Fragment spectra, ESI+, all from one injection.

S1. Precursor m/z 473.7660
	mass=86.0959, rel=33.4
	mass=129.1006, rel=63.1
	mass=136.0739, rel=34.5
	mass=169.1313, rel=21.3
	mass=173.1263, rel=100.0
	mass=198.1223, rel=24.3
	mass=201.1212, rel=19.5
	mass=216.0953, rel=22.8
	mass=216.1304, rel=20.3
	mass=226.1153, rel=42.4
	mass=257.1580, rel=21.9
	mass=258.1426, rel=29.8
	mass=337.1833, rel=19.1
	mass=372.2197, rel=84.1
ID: Low-mass fragments fit 86.0959 C5H12N+. No formula scored well. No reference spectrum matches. Elutes at 2.9 min.

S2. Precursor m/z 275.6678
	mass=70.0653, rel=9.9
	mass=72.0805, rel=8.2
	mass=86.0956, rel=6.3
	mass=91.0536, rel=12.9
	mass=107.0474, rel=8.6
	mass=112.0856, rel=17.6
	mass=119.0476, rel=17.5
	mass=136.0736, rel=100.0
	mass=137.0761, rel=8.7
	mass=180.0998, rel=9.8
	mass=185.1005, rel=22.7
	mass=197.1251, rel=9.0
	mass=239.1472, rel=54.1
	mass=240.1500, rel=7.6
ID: Low-mass fragments fit 72.0805 C4H10N+, 70.0653 C4H8N+. No formula scored well. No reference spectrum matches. Elutes at 2.7 min.

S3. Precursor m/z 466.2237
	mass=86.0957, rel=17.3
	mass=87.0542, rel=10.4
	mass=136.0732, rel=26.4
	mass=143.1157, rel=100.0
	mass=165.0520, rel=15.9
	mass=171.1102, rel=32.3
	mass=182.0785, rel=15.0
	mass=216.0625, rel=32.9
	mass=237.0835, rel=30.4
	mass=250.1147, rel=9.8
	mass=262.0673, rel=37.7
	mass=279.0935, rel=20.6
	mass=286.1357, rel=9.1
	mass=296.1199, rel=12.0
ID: Ion C21H32N5O7+, likely [M+H]+ of C21H31N5O7; structure open. Class: Polypeptides. A better scan would help confirm this. Elutes at 2.7 min.
Fragment ions: 87.0542: C3H7N2O+; 86.0957: C5H12N+
Structure candidates for C21H31N5O7 [M+H]+, most likely first: CC(C)CC(NC(=O)CN)C(=O)NC(CC(N)=O)C(=O)NC(Cc1ccc(O)cc1)C(=O)O (in silico) 14%; CCC(C)C(NC(=O)CN)C(=O)NC(CC(N)=O)C(=O)NC(Cc1ccc(O)cc1)C(=O)O (in silico) 3%; not listed 83%

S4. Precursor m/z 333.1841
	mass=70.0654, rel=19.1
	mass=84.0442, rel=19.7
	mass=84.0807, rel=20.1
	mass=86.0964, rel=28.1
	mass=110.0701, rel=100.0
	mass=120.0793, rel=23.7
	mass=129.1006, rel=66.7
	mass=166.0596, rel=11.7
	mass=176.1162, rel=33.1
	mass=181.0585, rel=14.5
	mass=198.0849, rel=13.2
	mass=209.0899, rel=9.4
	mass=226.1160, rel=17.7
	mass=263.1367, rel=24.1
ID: Low-mass fragments fit 86.0964 C5H12N+, 84.0807 C5H10N+, 70.0654 C4H8N+. No formula scored well. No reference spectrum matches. Elutes at 3.0 min.

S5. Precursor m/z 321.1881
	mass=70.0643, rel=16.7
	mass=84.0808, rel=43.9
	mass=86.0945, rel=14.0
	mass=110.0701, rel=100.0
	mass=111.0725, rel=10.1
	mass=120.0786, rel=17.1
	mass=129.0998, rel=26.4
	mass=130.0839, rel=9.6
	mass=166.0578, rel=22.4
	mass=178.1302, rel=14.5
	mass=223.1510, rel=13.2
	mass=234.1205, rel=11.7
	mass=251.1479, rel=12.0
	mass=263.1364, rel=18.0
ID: Low-mass fragments fit 86.0945 C5H12N+, 84.0808 C5H10N+, 70.0643 C4H8N+. No formula scored well. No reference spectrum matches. Elutes at 2.6 min.

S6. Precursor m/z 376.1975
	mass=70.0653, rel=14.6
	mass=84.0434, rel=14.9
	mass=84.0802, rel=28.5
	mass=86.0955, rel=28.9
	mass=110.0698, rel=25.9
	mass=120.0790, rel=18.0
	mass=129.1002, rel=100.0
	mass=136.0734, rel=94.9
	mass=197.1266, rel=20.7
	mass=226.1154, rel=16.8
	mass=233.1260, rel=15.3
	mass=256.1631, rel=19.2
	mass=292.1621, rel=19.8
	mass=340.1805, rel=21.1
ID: Low-mass fragments fit 86.0955 C5H12N+, 84.0802 C5H10N+, 70.0653 C4H8N+. No formula scored well. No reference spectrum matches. Elutes at 3.2 min.

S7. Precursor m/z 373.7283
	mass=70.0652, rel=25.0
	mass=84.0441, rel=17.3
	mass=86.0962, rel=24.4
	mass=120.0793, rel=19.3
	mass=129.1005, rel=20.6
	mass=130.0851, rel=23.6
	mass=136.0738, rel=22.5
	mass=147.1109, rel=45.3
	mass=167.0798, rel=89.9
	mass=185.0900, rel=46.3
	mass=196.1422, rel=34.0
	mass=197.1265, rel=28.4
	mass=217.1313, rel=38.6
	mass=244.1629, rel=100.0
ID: Low-mass fragments fit 147.1109 C6H15N2O2+, 86.0962 C5H12N+, 70.0652 C4H8N+. No formula scored well. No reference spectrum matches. Elutes at 3.0 min.

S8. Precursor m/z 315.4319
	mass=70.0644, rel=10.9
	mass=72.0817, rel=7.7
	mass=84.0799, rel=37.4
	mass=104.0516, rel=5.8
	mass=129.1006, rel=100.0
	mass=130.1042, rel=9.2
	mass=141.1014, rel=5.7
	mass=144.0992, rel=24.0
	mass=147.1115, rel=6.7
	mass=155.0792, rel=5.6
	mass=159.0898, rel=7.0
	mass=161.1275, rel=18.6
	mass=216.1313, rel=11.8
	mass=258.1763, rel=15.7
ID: Low-mass fragments fit 84.0799 C5H10N+, 72.0817 C4H10N+, 70.0644 C4H8N+. No formula scored well. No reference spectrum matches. Elutes at 2.6 min.

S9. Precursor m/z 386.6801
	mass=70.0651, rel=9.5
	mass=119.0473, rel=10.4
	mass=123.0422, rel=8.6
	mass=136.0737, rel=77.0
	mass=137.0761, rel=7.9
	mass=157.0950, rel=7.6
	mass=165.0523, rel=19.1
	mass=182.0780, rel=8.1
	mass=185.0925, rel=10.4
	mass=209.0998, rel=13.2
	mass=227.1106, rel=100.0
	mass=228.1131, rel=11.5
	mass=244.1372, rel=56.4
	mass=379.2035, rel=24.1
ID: Low-mass fragments fit 70.0651 C4H8N+. No formula scored well. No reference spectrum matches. Elutes at 2.5 min.

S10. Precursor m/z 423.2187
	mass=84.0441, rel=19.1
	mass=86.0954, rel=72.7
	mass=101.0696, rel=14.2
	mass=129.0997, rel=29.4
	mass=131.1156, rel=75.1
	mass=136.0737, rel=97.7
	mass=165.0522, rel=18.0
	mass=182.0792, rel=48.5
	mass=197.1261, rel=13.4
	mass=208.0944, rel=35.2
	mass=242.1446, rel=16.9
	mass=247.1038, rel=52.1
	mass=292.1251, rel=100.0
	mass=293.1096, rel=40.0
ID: [M+H]+ of C20H30N4O6; a weak lead is Leu-Gln-Tyr, CC(C)CC(N)C(=O)NC(CCC(N)=O)C(=O)NC(Cc1ccc(O)cc1)C(=O)O or something close to it. Class: Polypeptides. Elutes at 2.6 min.
Fragment ions: 293.1096: C14H17N2O5+; 292.1251: C14H18N3O4+; 197.1261: C10H17N2O2+; 131.1156: C6H15N2O+; 101.0696: C4H9N2O+; 86.0954: C5H12N+; 84.0441: C4H6NO+
Structure candidates for C20H30N4O6 [M+H]+, most likely first: Leu-Gln-Tyr, CC(C)CC(N)C(=O)NC(CCC(N)=O)C(=O)NC(Cc1ccc(O)cc1)C(=O)O 41%; Ile-Gln-Tyr, CCC(C)C(N)C(=O)NC(CCC(N)=O)C(=O)NC(Cc1ccc(O)cc1)C(=O)O 16%; not listed 43%

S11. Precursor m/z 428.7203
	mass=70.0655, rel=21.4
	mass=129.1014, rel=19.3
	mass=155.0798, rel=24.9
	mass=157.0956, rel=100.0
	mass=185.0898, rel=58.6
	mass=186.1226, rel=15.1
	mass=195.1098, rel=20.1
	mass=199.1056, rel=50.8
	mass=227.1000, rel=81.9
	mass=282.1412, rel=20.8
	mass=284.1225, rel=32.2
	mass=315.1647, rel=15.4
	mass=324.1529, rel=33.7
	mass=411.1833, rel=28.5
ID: Low-mass fragments fit 70.0655 C4H8N+. No formula scored well. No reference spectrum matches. Elutes at 3.0 min.

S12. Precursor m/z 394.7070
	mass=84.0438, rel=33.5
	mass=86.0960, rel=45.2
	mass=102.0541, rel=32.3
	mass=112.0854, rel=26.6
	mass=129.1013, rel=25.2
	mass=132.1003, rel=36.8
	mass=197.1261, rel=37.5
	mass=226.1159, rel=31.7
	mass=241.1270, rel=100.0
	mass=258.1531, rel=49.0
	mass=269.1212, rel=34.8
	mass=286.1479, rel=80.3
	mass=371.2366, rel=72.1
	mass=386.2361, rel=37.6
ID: Low-mass fragments fit 102.0541 C4H8NO2+, 86.0960 C5H12N+. No formula scored well. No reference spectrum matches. Elutes at 2.9 min.

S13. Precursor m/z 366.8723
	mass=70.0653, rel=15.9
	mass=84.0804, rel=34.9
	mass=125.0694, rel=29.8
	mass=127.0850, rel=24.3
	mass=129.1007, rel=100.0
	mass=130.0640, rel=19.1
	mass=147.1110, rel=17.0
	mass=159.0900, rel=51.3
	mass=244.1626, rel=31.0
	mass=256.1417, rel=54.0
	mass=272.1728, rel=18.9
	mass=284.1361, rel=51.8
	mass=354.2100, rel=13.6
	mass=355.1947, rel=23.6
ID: Low-mass fragments fit 84.0804 C5H10N+, 70.0653 C4H8N+. No formula scored well. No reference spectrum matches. Elutes at 3.0 min.

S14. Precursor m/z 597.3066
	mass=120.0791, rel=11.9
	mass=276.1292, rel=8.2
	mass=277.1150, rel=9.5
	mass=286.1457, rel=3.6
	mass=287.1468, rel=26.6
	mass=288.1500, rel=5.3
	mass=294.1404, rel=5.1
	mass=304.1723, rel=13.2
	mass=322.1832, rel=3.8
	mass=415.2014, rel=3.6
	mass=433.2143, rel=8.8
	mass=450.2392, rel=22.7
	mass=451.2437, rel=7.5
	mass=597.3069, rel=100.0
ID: Ion C29H41N8O6+, likely [M+H]+ of C29H40N8O6; structure open. Class: Polypeptides. A better scan would help confirm this. Elutes at 2.7 min.
Fragment ions: 597.3069: C29H41N8O6+ precursor; 276.1292: C9H18N5O5+
Structure candidates for C29H40N8O6 [M+H]+, most likely first: N=C(N)NCCCC(NC(=O)C(N)Cc1ccccc1)C(=O)NC(CCC(N)=O)C(=O)NC(Cc1ccccc1)C(=O)O (in silico) 19%; not listed 81%

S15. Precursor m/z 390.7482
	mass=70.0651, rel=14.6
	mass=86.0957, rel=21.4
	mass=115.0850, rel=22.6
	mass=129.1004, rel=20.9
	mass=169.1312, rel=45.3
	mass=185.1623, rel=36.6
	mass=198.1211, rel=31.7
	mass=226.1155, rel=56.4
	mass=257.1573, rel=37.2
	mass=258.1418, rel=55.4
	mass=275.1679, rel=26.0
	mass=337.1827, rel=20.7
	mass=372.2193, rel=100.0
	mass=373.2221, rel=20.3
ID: Low-mass fragments fit 115.0850 C5H11N2O+, 86.0957 C5H12N+, 70.0651 C4H8N+. No formula scored well. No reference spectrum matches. Elutes at 2.7 min.

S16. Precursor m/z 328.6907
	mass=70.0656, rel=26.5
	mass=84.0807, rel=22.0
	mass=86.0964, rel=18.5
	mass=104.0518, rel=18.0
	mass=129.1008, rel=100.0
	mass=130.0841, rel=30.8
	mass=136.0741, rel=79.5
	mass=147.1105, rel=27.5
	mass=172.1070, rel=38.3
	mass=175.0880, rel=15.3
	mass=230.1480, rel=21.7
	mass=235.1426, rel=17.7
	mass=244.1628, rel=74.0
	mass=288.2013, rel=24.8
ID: Low-mass fragments fit 86.0964 C5H12N+, 84.0807 C5H10N+, 70.0656 C4H8N+. No formula scored well. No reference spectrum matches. Elutes at 3.1 min.

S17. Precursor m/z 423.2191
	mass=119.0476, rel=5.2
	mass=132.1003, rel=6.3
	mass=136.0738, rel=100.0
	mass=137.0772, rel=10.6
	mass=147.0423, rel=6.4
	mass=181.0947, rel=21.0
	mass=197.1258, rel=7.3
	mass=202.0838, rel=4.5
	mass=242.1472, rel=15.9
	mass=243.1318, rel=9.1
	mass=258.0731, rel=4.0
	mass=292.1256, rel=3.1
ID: Best ion formula, uncertain: C20H31N4O6+. A better scan would help confirm this. Elutes at 2.9 min.
Fragment ions: 258.0731: C9H12N3O6+; 242.1472: C11H20N3O3+; 181.0947: C9H13N2O2+; 132.1003: C6H14NO2+; 119.0476: C8H7O+
Structure candidates for C20H30N4O6 [M+H]+, most likely first: NCCCCN(CCCN)C(=O)C(Cc1ccc(O)cc1)NC(=O)C1OC1C(=O)O 10%; Tyr-Gln-Leu, CC(C)CC(NC(=O)C(CCC(N)=O)NC(=O)C(N)Cc1ccc(O)cc1)C(=O)O 7%; Gln-Tyr-Ile, CCC(C)C(NC(=O)C(Cc1ccc(O)cc1)NC(=O)C(N)CCC(N)=O)C(=O)O 3%; not listed 80%

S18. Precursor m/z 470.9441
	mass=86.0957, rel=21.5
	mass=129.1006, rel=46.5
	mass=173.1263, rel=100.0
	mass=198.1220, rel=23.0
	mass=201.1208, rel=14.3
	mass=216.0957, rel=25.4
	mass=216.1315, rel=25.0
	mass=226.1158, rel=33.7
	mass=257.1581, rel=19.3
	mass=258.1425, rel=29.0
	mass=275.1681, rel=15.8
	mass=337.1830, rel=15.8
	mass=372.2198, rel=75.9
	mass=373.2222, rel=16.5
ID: Low-mass fragments fit 86.0957 C5H12N+. No formula scored well. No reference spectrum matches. Elutes at 2.9 min.

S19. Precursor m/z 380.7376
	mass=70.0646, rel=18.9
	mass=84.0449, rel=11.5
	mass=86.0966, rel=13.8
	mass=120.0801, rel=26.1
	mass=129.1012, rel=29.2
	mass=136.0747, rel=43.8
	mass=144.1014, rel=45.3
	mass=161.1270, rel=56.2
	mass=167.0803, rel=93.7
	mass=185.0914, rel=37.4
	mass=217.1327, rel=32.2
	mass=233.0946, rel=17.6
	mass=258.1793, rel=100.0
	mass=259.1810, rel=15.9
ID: Low-mass fragments fit 86.0966 C5H12N+, 84.0449 C4H6NO+, 70.0646 C4H8N+. No formula scored well. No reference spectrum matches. Elutes at 3.3 min.

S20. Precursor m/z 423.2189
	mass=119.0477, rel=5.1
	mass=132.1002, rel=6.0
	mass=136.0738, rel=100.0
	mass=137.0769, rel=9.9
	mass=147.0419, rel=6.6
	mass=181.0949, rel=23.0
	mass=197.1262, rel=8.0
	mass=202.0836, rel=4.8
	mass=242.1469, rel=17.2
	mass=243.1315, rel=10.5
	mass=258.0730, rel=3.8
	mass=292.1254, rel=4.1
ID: Best ion formula, uncertain: C20H31N4O6+. A better scan would help confirm this. Elutes at 2.9 min.
Fragment ions: 292.1254: C14H18N3O4+; 242.1469: C11H20N3O3+; 197.1262: C10H17N2O2+; 181.0949: C9H13N2O2+; 119.0477: C8H7O+
Structure candidates for C20H30N4O6 [M+H]+, most likely first: NCCCCN(CCCN)C(=O)C(Cc1ccc(O)cc1)NC(=O)C1OC1C(=O)O 10%; Tyr-Gln-Leu, CC(C)CC(NC(=O)C(CCC(N)=O)NC(=O)C(N)Cc1ccc(O)cc1)C(=O)O 7%; Gln-Tyr-Ile, CCC(C)C(NC(=O)C(Cc1ccc(O)cc1)NC(=O)C(N)CCC(N)=O)C(=O)O 3%; not listed 80%

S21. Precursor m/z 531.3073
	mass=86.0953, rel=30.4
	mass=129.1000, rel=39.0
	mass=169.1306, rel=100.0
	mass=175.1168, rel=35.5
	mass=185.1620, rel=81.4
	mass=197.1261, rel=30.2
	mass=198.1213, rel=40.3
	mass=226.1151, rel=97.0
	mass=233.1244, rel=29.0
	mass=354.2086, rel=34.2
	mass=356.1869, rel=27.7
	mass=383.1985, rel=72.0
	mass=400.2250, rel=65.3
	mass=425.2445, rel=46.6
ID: Low-mass fragments fit 86.0953 C5H12N+. No formula scored well. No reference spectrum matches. Elutes at 3.2 min.

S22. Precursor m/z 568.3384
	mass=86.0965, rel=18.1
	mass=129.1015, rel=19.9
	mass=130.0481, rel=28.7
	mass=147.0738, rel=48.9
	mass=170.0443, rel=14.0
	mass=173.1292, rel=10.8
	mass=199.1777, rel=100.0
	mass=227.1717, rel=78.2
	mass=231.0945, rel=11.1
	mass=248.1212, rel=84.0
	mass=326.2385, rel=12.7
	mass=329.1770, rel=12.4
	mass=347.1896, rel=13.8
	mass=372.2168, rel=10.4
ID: [M+H]+ of C26H45N7O7; a weak lead is CC(C)C(NC(=O)C1CCCN1)C(=O)N1CCCC1C(=O)NC(CCC(N)=O)C(=O)NC(CCCCN)C(=O)O or something close to it. Class: Polypeptides. A better scan would help confirm this. Elutes at 2.8 min.
Fragment ions: 347.1896: C14H27N4O6+; 326.2385: C12H32N5O5+; 248.1212: C9H18N3O5+; 173.1292: C8H17N2O2+; 86.0965: C5H12N+
Structure candidates for C26H45N7O7 [M+H]+, most likely first: CC(C)C(NC(=O)C1CCCN1)C(=O)N1CCCC1C(=O)NC(CCC(N)=O)C(=O)NC(CCCCN)C(=O)O 70%; not listed 30%

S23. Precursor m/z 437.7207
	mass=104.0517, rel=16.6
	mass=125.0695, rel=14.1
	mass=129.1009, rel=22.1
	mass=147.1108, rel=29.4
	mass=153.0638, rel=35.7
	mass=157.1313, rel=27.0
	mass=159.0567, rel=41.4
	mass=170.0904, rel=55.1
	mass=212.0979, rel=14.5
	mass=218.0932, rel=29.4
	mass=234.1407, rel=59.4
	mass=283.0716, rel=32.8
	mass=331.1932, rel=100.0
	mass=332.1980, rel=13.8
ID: Low-mass fragments fit 147.1108 C6H15N2O2+. No formula scored well. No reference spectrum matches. Elutes at 2.4 min.

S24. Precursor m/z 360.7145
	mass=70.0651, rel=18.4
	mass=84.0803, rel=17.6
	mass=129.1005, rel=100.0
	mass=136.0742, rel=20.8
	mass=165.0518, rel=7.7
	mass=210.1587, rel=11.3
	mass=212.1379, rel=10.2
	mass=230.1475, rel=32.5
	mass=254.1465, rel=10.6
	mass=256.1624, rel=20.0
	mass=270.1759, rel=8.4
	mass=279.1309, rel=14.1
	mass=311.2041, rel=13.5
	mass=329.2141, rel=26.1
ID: Low-mass fragments fit 84.0803 C5H10N+, 70.0651 C4H8N+. No formula scored well. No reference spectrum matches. Elutes at 3.0 min.

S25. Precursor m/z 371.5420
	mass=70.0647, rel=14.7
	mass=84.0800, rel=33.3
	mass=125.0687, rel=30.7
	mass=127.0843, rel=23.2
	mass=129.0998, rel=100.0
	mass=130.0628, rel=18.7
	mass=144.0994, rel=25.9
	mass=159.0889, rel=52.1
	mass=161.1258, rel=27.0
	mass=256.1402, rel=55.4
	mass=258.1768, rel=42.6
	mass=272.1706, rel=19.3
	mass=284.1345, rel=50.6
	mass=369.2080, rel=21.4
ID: Low-mass fragments fit 84.0800 C5H10N+, 70.0647 C4H8N+. No formula scored well. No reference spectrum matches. Elutes at 3.1 min.

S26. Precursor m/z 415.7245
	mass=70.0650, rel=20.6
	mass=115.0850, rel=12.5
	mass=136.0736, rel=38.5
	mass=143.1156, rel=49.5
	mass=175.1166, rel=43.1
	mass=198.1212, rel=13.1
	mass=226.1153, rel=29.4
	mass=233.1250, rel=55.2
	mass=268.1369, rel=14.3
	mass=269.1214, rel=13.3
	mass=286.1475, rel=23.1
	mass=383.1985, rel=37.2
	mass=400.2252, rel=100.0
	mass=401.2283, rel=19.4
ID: Low-mass fragments fit 115.0850 C5H11N2O+, 70.0650 C4H8N+. No formula scored well. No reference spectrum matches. Elutes at 2.5 min.

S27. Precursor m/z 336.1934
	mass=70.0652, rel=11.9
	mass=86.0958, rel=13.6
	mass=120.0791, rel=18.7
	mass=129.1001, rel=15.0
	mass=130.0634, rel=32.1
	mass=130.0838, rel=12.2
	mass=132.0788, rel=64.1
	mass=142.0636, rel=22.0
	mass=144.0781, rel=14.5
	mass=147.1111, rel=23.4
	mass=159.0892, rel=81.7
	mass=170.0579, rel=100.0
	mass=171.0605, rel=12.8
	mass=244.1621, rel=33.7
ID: Low-mass fragments fit 86.0958 C5H12N+, 70.0652 C4H8N+. No formula scored well. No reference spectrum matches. Elutes at 2.6 min.

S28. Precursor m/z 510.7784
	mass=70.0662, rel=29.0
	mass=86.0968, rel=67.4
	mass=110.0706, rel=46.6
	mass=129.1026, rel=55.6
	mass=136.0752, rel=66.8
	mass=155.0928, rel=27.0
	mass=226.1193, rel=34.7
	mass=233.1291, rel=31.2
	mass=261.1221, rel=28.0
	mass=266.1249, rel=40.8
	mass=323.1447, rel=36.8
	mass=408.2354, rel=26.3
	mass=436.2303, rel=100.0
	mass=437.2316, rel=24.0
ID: Low-mass fragments fit 86.0968 C5H12N+, 70.0662 C4H8N+. No formula scored well. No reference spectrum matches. Elutes at 3.3 min.

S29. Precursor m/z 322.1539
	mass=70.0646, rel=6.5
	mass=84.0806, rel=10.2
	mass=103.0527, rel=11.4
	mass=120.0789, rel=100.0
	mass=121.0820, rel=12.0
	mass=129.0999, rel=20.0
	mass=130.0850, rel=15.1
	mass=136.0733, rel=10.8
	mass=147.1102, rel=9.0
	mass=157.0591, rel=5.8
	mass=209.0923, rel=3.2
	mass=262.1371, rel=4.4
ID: Candidate ion formulas, none certain: C19H20N3O2+ (score 0.65, explains 78%). The first would be C19H19N3O2 as [M+H]+. Assuming C19H20N3O2+: peaks explained: 136.0733 C8H10NO+, 130.0850 C6H12NO2+, 103.0527 C8H7+, 84.0806 C5H10N+, 70.0646 C4H8N+. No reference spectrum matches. Elutes at 2.5 min.

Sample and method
Source: Mus musculus
Mass spectrometer: impact
Study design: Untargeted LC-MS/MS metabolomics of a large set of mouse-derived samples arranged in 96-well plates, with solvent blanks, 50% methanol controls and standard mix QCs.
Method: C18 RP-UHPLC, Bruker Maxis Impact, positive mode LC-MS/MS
